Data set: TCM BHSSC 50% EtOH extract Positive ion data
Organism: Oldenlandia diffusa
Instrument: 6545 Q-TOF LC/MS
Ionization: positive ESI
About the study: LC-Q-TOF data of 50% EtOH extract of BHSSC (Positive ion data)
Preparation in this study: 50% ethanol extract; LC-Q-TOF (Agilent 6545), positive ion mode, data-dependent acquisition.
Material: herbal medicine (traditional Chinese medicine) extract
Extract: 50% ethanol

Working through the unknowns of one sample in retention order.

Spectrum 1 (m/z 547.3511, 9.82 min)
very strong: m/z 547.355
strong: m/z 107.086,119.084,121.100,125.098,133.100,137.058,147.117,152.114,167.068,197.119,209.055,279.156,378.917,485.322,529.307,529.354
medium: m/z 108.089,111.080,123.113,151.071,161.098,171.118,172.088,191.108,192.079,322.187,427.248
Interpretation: Fragments with one fitting formula: 147.117 C11H15+, 107.086 C8H11+. No formula scored well. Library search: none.

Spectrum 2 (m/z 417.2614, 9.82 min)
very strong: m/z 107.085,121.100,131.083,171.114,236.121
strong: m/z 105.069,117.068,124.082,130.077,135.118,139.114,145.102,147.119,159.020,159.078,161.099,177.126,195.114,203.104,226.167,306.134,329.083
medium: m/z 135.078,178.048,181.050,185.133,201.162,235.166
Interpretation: Best ion formula, uncertain: C25H37O5+. A better scan would help confirm this. Some main peaks are unassigned, so the spectrum may be mixed.

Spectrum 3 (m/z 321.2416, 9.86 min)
very strong: m/z 145.064 [C10H9O+ loss of C10H24O2]
strong: m/z 107.085 [C8H11+],117.070 [C9H9+],119.084 [C9H11+],121.101
medium: m/z 105.069 [C8H9+],106.073,107.049 [C7H7O+],109.065 [C7H9O+],115.055,121.065 [C8H9O+],123.085,125.096 [C8H13O+ loss of C12H20O2],131.084 [C10H11+ loss of C10H22O3],133.100,147.079 [C10H11O+ loss of C10H22O2],151.075 [C9H11O2+ loss of C11H22O],155.027,163.110 [C11H15O+ loss of C9H18O2],167.086 [C13H11+ loss of C7H22O3],185.129,191.141 [C13H19O+ loss of C7H14O2],195.079,215.177 [C16H23+ loss of C4H10O3],223.109,250.064,258.104
weak: m/z 223.073
Interpretation: C20H33O3+; most likely C20H32O3 as [M+H]+. No structure assigned. Estimated probability 0.89.

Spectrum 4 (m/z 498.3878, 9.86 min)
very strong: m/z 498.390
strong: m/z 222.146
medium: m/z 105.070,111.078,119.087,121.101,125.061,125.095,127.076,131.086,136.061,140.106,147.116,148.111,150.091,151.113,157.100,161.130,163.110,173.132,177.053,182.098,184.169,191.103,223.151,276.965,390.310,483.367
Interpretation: Fragments with one fitting formula: 173.132 C13H17+, 131.086 C10H11+, 127.076 C7H11O2+, 105.070 C8H9+. No formula scored well. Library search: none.

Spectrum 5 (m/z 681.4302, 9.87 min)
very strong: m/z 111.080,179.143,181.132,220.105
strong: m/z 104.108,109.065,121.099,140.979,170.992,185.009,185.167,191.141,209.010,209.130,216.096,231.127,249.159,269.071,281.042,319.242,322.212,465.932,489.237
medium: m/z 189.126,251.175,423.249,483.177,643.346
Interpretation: Fragments with one fitting formula: 104.108 C5H14NO+. Commonly read as 104.108 (choline), though other structures fit. No formula scored well. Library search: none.

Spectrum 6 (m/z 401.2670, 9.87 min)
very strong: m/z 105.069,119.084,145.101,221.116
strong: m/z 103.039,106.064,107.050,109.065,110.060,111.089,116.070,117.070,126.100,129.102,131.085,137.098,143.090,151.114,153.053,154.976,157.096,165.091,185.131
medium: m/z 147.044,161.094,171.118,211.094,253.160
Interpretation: Fragments with one fitting formula: 145.101 C11H13+, 117.070 C9H9+, 116.070 C5H10NO2+, 105.069 C8H9+, 103.039 C4H7O3+. No formula scored well. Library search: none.

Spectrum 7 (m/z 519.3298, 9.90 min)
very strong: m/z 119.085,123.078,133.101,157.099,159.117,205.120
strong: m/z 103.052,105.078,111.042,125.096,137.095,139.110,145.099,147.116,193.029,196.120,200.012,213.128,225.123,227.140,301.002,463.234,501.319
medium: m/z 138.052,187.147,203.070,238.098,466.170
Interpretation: Best ion formula, uncertain: C30H47O7+.

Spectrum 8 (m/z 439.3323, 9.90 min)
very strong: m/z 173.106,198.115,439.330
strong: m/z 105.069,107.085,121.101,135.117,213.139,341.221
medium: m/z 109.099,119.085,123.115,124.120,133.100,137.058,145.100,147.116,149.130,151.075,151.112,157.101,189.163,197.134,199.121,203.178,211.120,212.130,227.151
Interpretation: Fragments with one fitting formula: 157.101 C12H13+, 151.112 C10H15O+, 135.117 C10H15+, 119.085 C9H11+. Tentative formulas, best first: C28H43N2O2+, score 0.40. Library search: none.

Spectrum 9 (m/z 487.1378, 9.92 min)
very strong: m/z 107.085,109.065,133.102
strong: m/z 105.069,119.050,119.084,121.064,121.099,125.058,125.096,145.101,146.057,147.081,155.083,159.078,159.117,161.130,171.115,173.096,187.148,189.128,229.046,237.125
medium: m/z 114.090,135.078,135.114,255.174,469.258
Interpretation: Fragments with one fitting formula: 159.117 C12H15+, 145.101 C11H13+, 107.085 C8H11+, 105.069 C8H9+. No formula scored well. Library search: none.

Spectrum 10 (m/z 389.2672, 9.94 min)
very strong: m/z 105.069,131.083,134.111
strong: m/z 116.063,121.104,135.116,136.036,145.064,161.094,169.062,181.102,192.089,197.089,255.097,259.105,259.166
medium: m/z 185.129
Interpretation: Best ion formula, uncertain: C24H37O4+. This ion alone may not settle the call. Some main peaks are unassigned, so the spectrum may be mixed.

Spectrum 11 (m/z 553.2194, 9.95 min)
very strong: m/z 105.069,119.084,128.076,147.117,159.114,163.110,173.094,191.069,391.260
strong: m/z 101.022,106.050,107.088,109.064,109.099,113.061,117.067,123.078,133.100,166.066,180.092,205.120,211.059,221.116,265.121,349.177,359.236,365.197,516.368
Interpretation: Fragments with one fitting formula: 147.117 C11H15+, 113.061 C6H9O2+, 106.050 C3H8NO3+. No formula scored well. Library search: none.

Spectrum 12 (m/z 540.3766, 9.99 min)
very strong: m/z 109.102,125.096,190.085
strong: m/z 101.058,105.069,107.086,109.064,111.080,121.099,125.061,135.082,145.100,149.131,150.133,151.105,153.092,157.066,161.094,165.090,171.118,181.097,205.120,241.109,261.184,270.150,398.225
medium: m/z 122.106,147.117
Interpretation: Fragments with one fitting formula: 153.092 C9H13O2+, 147.117 C11H15+, 109.102 C8H13+, 107.086 C8H11+. No formula scored well. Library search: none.

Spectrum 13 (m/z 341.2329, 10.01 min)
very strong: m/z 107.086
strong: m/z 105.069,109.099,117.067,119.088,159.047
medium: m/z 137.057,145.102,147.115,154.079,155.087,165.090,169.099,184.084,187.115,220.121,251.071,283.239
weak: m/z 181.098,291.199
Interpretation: Best ion formula, uncertain: C19H33O5+. This ion alone may not settle the call. Some main peaks are unassigned, so the spectrum may be mixed.

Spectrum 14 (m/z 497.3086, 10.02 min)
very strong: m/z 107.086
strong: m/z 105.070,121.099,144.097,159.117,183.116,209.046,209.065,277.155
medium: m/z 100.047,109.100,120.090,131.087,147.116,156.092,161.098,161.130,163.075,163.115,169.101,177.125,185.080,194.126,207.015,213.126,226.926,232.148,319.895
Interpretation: Fragments with one fitting formula: 169.101 C13H13+, 159.117 C12H15+, 107.086 C8H11+, 105.070 C8H9+. No formula scored well. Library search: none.

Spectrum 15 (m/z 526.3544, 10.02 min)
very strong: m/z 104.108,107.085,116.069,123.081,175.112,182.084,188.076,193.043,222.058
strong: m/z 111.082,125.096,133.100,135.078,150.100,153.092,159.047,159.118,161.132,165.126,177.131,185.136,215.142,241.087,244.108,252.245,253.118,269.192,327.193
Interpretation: Fragments with one fitting formula: 161.132 C12H17+, 153.092 C9H13O2+, 104.108 C5H14NO+. Commonly read as 104.108 (choline), though other structures fit. No formula scored well. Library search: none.

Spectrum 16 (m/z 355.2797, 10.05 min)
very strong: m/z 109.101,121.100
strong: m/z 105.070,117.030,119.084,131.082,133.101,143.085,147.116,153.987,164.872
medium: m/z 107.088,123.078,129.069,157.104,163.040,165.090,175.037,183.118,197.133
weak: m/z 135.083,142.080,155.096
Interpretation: Fragments with one fitting formula: 147.116 C11H15+, 129.069 C10H9+, 109.101 C8H13+, 105.070 C8H9+. No formula scored well. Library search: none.

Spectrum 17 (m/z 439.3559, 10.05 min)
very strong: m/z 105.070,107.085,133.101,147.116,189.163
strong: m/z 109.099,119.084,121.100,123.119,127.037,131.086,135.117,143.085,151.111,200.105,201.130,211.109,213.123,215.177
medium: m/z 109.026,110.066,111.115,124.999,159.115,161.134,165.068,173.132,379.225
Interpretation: Fragments with one fitting formula: 173.132 C13H17+, 135.117 C10H15+, 131.086 C10H11+, 107.085 C8H11+, 105.070 C8H9+. No formula scored well. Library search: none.

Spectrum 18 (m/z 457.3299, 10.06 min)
very strong: m/z 109.101 [C8H13+],133.102,157.100 [C12H13+]
strong: m/z 105.070 [C8H9+],107.085 [C8H11+],111.078,119.084 [C9H11+],121.065 [C8H9O+],121.099,123.044 [C7H7O2+],123.078,135.114,147.078,147.118,148.118,153.049,153.092,173.096 [C12H13O+],175.112 [C12H15O+],179.141 [C12H19O+],183.116 [C14H15+],184.123,185.130,187.074 [C12H11O2+],187.148 [C14H19+],301.272 [C18H37O3+ loss of C11H8O]
medium: m/z 182.107,275.104
Interpretation: Best ion formula, uncertain: C29H45O4+. Estimated probability 0.80.
Chance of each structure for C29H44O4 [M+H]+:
- CC(C)=CCCC1=C2C(CC3(C)C2CC(O)C2C4(C)CCC(O)C(C)C4CCC23C)OC1=O 0.13
- other 0.87

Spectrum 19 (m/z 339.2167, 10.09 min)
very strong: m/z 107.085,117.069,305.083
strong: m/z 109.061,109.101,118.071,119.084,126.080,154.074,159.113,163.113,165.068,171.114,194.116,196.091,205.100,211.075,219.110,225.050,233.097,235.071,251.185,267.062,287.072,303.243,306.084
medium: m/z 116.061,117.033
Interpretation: Best ion formula, uncertain: C19H31O5+. Some main peaks are unassigned, so the spectrum may be mixed.
